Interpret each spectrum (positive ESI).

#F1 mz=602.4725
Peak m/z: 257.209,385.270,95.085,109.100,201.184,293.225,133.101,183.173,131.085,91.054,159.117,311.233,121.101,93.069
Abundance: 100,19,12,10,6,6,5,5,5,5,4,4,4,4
label: C15H29O3+,C25H37O3+,C7H11+,C8H13+,C12H25O2+,C22H29+,C10H13+,C12H23O+,C10H11+,C7H7+,-,-,C9H13+,C7H9+
Annotation: Tentative composition C37H64NO5+. Observed at 50.9 min.

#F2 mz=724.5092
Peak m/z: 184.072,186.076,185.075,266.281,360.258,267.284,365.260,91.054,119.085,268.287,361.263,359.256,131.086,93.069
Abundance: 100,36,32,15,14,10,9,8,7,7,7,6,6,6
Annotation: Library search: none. Formula: undetermined. Low-mass fragments fit 119.085 C9H11+, 93.069 C7H9+, 91.054 C7H7+. Observed at 52.6 min.

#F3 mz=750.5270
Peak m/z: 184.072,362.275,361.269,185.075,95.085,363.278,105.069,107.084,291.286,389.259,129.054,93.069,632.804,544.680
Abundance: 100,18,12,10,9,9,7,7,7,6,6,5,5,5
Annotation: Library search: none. Formula: undetermined. Low-mass fragments fit 129.054 C6H9O3+, 107.084 C8H11+, 105.069 C8H9+, 95.085 C7H11+, 93.069 C7H9+. Observed at 52.8 min.

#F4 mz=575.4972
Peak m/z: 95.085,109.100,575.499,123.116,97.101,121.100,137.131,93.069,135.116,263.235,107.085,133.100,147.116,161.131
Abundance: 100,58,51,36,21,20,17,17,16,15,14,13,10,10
label: C7H11+,C8H13+,precursor,C9H15+,C7H13+,C9H13+,C10H17+,C7H9+,C10H15+,C18H31O+,C8H11+,C10H13+,C11H15+,C12H17+
Annotation: Tentative composition C37H67O4+. (p = 0.56). Observed at 53.3 min.

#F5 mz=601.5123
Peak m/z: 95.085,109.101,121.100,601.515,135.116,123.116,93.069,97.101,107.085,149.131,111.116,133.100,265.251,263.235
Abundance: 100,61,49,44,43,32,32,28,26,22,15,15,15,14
label: C7H11+,C8H13+,C9H13+,precursor,C10H15+,C9H15+,C7H9+,C7H13+,C8H11+,C11H17+,C8H15+,C10H13+,C18H33O+,C18H31O+
Annotation: Likely formula C39H70O5 ([M+H-H2O]+, ion C39H69O4+). (p = 0.83). Observed at 54.0 min.

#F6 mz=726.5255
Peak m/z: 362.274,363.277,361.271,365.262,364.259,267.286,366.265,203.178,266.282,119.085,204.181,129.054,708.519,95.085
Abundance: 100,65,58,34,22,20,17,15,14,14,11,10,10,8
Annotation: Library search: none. Formula: undetermined. Precursor loses H2O to 708.519. Low-mass fragments fit 129.054 C6H9O3+, 119.085 C9H11+, 95.085 C7H11+. Observed at 54.9 min.

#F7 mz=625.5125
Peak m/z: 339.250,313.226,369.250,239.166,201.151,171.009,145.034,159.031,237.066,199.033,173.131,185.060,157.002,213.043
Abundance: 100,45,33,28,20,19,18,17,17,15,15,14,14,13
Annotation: Ion formula C41H69O4+; adduct and structure open. A better scan would help confirm this. Observed at 53.4 min.

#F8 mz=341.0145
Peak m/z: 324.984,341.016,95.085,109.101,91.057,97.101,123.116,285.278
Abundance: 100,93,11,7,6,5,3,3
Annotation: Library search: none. Formula candidates: C10H13O11S+ 0.19. Low-mass fragments fit 109.101 C8H13+, 97.101 C7H13+, 95.085 C7H11+. Observed at 49.0 min.

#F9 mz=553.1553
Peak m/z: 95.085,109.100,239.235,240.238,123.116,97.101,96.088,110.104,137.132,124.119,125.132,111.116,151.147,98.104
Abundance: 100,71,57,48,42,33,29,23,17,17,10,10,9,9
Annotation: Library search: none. Formula candidates: C18H33O19+ 0.28. Low-mass fragments fit 151.147 C11H19+, 137.132 C10H17+, 125.132 C9H17+, 123.116 C9H15+, 111.116 C8H15+, 109.100 C8H13+, 97.101 C7H13+, 95.085 C7H11+. Observed at 46.9 min.

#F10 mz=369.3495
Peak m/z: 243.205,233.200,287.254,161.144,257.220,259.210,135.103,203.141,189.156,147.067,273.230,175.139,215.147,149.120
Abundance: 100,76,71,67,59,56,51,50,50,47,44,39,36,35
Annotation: Ion formula C27H45+; adduct and structure open. A better scan would help confirm this. Some main peaks are unassigned, so the spectrum may be mixed. Observed at 50.3 min.

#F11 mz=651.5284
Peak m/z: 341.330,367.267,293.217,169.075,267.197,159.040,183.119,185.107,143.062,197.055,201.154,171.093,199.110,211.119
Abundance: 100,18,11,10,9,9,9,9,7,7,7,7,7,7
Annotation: Ion formula C43H71O4+; adduct and structure open. A better scan would help confirm this. Some main peaks are unassigned, so the spectrum may be mixed. Observed at 47.2 min.

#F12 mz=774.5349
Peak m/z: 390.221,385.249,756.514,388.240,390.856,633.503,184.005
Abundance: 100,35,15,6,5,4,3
label: C29H28N+,-,-,-,-,-,-
Annotation: Ion formula C45H77NO7P+; adduct and structure open. Likely class: Glycerophospholipids. A better scan would help confirm this. (p = 0.97). Observed at 54.5 min.

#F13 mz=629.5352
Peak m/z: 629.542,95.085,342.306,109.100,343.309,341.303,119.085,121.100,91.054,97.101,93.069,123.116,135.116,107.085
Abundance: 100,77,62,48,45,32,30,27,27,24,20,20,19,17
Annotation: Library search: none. Formula: undetermined. Low-mass fragments fit 135.116 C10H15+, 123.116 C9H15+, 121.100 C9H13+, 119.085 C9H11+, 109.100 C8H13+, 107.085 C8H11+, 97.101 C7H13+, 95.085 C7H11+, 93.069 C7H9+, 91.054 C7H7+. Commonly read as 91.054 (benzyl or tropylium), though other structures fit. Observed at 49.2 min.

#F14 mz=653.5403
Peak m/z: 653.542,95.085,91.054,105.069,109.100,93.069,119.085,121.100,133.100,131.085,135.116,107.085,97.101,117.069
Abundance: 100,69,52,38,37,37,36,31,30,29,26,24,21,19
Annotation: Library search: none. Formula candidates: C38H73N2O6+ 0.47. Low-mass fragments fit 135.116 C10H15+, 133.100 C10H13+, 131.085 C10H11+, 121.100 C9H13+, 119.085 C9H11+, 117.069 C9H9+, 109.100 C8H13+, 107.085 C8H11+, 105.069 C8H9+, 97.101 C7H13+, 95.085 C7H11+, 93.069 C7H9+, 91.054 C7H7+. Commonly read as 91.054 (benzyl or tropylium), though other structures fit. Observed at 47.6 min.

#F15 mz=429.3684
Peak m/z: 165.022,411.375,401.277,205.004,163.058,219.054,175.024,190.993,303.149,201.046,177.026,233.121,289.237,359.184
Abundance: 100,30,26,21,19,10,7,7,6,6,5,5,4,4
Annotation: Ion formula C29H49O2+; adduct and structure open. A better scan would help confirm this. Some main peaks are unassigned, so the spectrum may be mixed. Observed at 48.0 min.

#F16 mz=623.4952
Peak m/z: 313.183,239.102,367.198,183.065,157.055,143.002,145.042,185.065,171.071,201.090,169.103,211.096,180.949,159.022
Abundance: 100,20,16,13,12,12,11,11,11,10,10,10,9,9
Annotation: Ion formula C41H67O4+; adduct and structure open. A better scan would help confirm this. Some main peaks are unassigned, so the spectrum may be mixed. Observed at 52.2 min.

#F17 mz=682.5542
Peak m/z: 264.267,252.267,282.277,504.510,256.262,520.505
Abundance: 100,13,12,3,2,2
label: C18H34N+,C17H34N+,C18H36NO+,-,-,-
Annotation: A weak lead: HexCer 34:1;O2, C40H77NO8, [M+H-H2O]+. (p = 0.59). Observed at 51.5 min.

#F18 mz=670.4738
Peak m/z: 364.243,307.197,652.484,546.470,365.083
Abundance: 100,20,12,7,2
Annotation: Ion formula C37H69NO7P+; adduct and structure open. A better scan would help confirm this. Observed at 50.9 min.

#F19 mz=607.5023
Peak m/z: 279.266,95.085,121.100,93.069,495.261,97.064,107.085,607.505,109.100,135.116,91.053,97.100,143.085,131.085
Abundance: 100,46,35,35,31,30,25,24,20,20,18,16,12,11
label: C19H35O+,C7H11+,C9H13+,C7H9+,-,C6H9O+,C8H11+,precursor,C8H13+,C10H15+,C7H7+,C7H13+,C11H11+,C10H11+
Annotation: Tentative composition C41H67O3+. Observed at 54.3 min.

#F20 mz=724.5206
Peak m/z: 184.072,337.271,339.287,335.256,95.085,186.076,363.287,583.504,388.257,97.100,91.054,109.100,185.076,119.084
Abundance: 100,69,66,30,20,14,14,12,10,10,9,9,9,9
label: C5H15NO4P+,C21H37O3+,C21H39O3+,C21H35O3+,C7H11+,-,C23H39O3+,C39H67O3+,C20H39NO4P+,C7H13+,C7H7+,C8H13+,-,C9H11+
Annotation: Ion formula C41H75NO7P+; adduct and structure open. Likely class: Glycerophospholipids. A better scan would help confirm this. (p = 0.94). Observed at 53.6 min.

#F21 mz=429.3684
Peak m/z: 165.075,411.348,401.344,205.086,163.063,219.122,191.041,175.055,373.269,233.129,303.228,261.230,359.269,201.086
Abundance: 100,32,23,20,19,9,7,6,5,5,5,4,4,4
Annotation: Ion formula C29H49O2+; adduct and structure open. A better scan would help confirm this. Some main peaks are unassigned, so the spectrum may be mixed. Observed at 50.6 min.

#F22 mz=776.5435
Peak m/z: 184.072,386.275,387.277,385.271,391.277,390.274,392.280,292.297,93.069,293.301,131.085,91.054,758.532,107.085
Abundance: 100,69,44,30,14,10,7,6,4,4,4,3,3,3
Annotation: Tentative composition C45H77NO7P+. What was isolated is the M+2 isotope of that ion. (p = 0.70). Observed at 54.6 min.

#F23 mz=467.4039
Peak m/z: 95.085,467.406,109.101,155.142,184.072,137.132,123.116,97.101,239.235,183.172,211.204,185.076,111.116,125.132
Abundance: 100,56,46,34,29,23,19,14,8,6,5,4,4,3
label: C7H11+,precursor,C8H13+,C10H19O+,-,C10H17+,C9H15+,C7H13+,C16H31O+,C12H23O+,C14H27O+,-,C8H15+,-
Annotation: Tentative composition C29H55O4+. Observed at 50.7 min.

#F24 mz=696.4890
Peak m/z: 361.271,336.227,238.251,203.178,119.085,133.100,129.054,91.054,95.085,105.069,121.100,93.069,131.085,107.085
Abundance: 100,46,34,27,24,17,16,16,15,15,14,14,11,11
label: C23H37O3+,C16H35NO4P+,C16H32N+,C15H23+,C9H11+,C10H13+,C6H9O3+,C7H7+,C7H11+,C8H9+,C9H13+,C7H9+,C10H11+,C8H11+
Annotation: Likely formula C39H70NO7P ([M+H]+, ion C39H71NO7P+). Likely class: Glycerophospholipids. (p = 0.99). Observed at 50.9 min.

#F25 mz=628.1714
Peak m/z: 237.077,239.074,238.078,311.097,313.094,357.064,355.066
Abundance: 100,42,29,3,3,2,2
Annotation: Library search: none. Formula candidates: C29H30N3O13+ 0.22. Observed at 52.9 min.

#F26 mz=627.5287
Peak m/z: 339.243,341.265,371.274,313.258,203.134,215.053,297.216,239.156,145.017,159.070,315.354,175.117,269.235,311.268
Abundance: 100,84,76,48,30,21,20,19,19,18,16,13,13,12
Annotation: Ion formula C41H71O4+; adduct and structure open. A better scan would help confirm this. Some main peaks are unassigned, so the spectrum may be mixed. Observed at 47.5 min.

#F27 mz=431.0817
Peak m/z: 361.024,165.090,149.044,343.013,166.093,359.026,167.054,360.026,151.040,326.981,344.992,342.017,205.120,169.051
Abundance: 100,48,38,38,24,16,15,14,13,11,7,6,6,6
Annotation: Reads as metal adduct ion. (p = 0.54). Observed at 49.1 min.

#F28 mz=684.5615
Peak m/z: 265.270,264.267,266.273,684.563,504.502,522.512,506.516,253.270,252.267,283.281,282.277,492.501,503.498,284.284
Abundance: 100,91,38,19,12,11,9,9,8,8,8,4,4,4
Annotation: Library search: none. Formula: undetermined. Precursor loses C6H10O5 to 522.512, C6H12O6 to 504.502. Observed at 51.7 min.

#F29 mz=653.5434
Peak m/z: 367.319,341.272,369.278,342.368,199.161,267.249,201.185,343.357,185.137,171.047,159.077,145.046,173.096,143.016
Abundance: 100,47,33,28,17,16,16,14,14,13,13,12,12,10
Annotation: Ion formula C43H73O4+; adduct and structure open. A better scan would help confirm this. Observed at 48.6 min.

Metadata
Source: Mus musculus
Study design: Lipidomics of mouse lungs during normal postnatal development, comparing post-natal day 7, day 14 and adult animals. Lipid fractions from a modified Folch extraction were analysed by LC-MS/MS.
Material: lung
Method: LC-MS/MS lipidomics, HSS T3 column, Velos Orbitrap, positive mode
Strain: C57BL/6J
Data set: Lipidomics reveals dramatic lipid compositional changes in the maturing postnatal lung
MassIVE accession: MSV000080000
